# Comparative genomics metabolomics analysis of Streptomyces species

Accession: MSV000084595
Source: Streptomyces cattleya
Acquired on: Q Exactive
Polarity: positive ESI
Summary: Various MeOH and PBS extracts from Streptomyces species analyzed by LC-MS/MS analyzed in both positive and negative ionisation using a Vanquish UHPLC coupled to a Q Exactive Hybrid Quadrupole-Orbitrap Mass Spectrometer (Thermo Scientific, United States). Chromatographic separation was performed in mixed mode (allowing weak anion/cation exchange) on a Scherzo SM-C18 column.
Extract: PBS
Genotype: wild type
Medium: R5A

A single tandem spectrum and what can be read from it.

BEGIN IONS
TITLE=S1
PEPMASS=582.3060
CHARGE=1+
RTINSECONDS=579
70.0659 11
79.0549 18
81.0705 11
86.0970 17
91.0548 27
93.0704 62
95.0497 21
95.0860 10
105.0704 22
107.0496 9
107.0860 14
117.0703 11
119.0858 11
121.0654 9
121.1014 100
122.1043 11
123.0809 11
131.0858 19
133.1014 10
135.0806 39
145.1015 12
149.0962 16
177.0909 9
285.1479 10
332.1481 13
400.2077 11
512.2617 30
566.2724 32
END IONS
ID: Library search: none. Candidate ion formulas, none certain: C33H44NO8+ (score 0.56, explains 81%). Assuming C33H44NO8+: peaks explained: 177.0909 C11H13O2+, 149.0962 C10H13O+, 145.1015 C11H13+, 135.0806 C9H11O+, 133.1014 C10H13+, 131.0858 C10H11+, 123.0809 C8H11O+, 121.1014 C9H13+, 121.0654 C8H9O+, 119.0858 C9H11+, 117.0703 C9H9+, 107.0860 C8H11+, 107.0496 C7H7O+, 105.0704 C8H9+, 95.0860 C7H11+, 95.0497 C6H7O+, 93.0704 C7H9+, 91.0548 C7H7+, 86.0970 C5H12N+, 81.0705 C6H9+, 79.0549 C6H7+, 70.0659 C4H8N+.
